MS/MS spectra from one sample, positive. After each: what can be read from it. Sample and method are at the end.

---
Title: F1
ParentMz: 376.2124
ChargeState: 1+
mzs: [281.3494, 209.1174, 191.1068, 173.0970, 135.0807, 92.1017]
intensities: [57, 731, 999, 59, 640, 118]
annotation: [null, null, "C12H15O2+ (piece *C(C)(C)c1ccc(OCC2CO2)cc1)", "C12H13O+", "C9H11O+", null]
-> Likely Bisphenol A (2,3-dihydroxypropyl) glycidyl ether, CC(C)(c1ccc(OCC(O)CO)cc1)c1ccc(OCC2CO2)cc1 (C21H26O5, [M+NH4]+). Class: Benzene and substituted derivatives. It comes off at 251 s. Collision energy 30.
Chance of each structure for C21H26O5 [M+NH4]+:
  Bisphenol A (2,3-dihydroxypropyl) glycidyl ether, CC(C)(c1ccc(OCC(O)CO)cc1)c1ccc(OCC2CO2)cc1 88%
  not listed 12%

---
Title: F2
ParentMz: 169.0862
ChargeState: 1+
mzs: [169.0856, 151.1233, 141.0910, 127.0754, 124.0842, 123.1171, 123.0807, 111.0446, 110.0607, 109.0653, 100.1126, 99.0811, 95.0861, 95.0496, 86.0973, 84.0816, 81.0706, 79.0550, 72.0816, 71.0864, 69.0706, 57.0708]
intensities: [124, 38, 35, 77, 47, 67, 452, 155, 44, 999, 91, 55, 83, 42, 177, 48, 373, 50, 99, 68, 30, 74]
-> Neutral losses: CH2O2 to 123.0807, C2H4O2 to 109.0653. Low-mass fragments fit 111.0446 C6H7O2+, 109.0653 C7H9O+, 99.0811 C6H11O+, 95.0861 C7H11+, 81.0706 C6H9+, 71.0864 C5H11+, 57.0708 C4H9+. No confident formula. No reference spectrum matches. The spectrum may be mixed. It comes off at 254 s. Collision energy 30.

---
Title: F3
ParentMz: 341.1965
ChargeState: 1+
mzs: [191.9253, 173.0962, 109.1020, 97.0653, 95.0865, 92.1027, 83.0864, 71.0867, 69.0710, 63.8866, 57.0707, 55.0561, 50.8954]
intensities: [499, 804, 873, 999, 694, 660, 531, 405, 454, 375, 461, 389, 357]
annotation: [null, "C12H13O+", "C8H13+", "C6H9O+", "C7H11+", null, "C6H11+", "C5H11+", "C5H9+", null, "C4H9+", null, null]
-> Tentative composition C18H29O6+. This spectrum alone may not be enough to confirm it. The spectrum may be mixed. It comes off at 254 s. Collision energy 30.

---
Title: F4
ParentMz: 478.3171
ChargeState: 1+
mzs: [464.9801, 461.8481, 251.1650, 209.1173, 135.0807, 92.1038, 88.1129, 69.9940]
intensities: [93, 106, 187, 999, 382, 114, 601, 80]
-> Tentative composition C27H44NO6+. This spectrum alone may not be enough to confirm it. The spectrum may be mixed. It comes off at 250 s. Collision energy 30.

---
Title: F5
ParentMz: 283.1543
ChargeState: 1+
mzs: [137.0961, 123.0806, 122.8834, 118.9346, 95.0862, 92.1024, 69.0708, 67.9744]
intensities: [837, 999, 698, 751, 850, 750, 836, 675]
annotation: ["C9H13O+", "C8H11O+", null, null, "C7H11+", null, "C5H9+", null]
-> Tentative composition C15H23O5+. The spectrum may be mixed. It comes off at 253 s. Collision energy 30.
Chance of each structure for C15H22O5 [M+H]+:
  COC(=O)C(CCC1(C)C(=O)C=CCC1C)C(=O)OC 20%
  not listed 80%

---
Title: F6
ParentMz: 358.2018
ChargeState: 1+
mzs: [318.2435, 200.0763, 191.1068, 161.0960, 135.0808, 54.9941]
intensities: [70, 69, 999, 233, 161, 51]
annotation: [null, null, "C12H15O2+ (piece *C(C)(C)c1ccc(OCC2CO2)cc1)", "C11H13O+", "C9H11O+", null]
-> Likely Bisphenol A diglycidyl ether, CC(C)(c1ccc(OCC2CO2)cc1)c1ccc(OCC2CO2)cc1 (C21H24O4, [M+NH4]+). Class: Benzene and substituted derivatives. A better scan would help confirm this. It comes off at 254 s. Collision energy 30.
Chance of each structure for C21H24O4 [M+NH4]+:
  Bisphenol A diglycidyl ether, CC(C)(c1ccc(OCC2CO2)cc1)c1ccc(OCC2CO2)cc1 87%
  not listed 13%

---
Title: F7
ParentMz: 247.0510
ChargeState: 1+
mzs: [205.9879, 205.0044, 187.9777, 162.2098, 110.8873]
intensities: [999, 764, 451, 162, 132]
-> Reads as inorganic or metal-containing ion. The spectrum may be mixed. It comes off at 253 s. Collision energy 30.

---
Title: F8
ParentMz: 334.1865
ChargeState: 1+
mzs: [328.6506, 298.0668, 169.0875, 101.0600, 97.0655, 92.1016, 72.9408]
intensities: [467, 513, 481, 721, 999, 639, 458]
annotation: [null, null, "C9H13O3+", "C5H9O2+", "C6H9O+", null, null]
-> Tentative composition C15H28NO7+. A better scan would help confirm this. It comes off at 250 s. Collision energy 30.

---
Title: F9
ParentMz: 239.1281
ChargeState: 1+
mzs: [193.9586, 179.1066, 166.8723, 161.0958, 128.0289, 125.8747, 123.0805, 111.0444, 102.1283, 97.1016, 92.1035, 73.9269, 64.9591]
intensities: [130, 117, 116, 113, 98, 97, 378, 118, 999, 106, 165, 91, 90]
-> Tentative composition C13H19O4+. May be an in-source fragment. Much of the strong signal is not assigned to this ion. The spectrum may be mixed. It comes off at 253 s. Collision energy 30.

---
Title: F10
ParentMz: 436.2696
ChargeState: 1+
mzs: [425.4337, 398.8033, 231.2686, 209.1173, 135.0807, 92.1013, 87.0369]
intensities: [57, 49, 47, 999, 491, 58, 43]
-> Tentative composition C24H38NO6+. A better scan would help confirm this. It comes off at 250 s. Collision energy 30.

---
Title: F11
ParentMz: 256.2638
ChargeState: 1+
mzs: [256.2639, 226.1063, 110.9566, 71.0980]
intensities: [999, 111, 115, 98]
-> Tentative composition C16H34NO+. It comes off at 250 s. Collision energy 30.

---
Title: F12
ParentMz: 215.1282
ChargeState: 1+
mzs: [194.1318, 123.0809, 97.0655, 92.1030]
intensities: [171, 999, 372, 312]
annotation: [null, "C8H11O+ (loss of C3H8O3)", "C6H9O+", null]
-> Tentative composition C11H19O4+. It comes off at 252 s. Collision energy 30.

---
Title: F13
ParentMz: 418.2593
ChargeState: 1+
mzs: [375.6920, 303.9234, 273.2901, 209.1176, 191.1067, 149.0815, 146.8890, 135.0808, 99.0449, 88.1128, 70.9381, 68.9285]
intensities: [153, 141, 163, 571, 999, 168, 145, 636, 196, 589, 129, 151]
annotation: [null, null, null, "C12H17O3+", null, "C6H13O4+", null, "C9H11O+", "C5H7O2+", null, null, null]
-> Composition C24H36NO5+; not identified further. Class: Benzene and substituted derivatives. A better scan would help confirm this. The spectrum may be mixed. It comes off at 252 s. Collision energy 30.

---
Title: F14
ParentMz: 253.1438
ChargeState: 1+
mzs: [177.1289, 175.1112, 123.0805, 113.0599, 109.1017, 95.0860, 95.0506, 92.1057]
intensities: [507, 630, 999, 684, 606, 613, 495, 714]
annotation: ["C12H17O+ (loss of C2H4O3)", null, "C8H11O+", "C6H9O2+", "C8H13+", "C7H11+", "C6H7O+", null]
-> Ion C14H21O4+, likely [M+H]+ of C14H20O4; structure open. The spectrum may be mixed. It comes off at 253 s. Collision energy 30.

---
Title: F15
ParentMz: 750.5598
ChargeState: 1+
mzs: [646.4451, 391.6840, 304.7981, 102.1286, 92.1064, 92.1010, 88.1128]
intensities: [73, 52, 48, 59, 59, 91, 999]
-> Low-mass fragments fit 102.1286 C6H16N+, 88.1128 C5H14N+. No confident formula. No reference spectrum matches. It comes off at 252 s. Collision energy 30.

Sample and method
Organism or sample type: Homo sapiens
Mass spectrometer: Thermo Q Exactive Orbitrap
Run details: method: positive ion mode, C18 reversed phase; extract: methanol; material: melanoma cells; strain: A375; chromatography: Reversed phase; Phenomenex Kinetex C18 (30 x 2.1mm,1.7 um)
Project: Ranolazine induced metabolic rewiring improves melanoma responses to targeted therapy and immunotherapy - lipidomics
Repository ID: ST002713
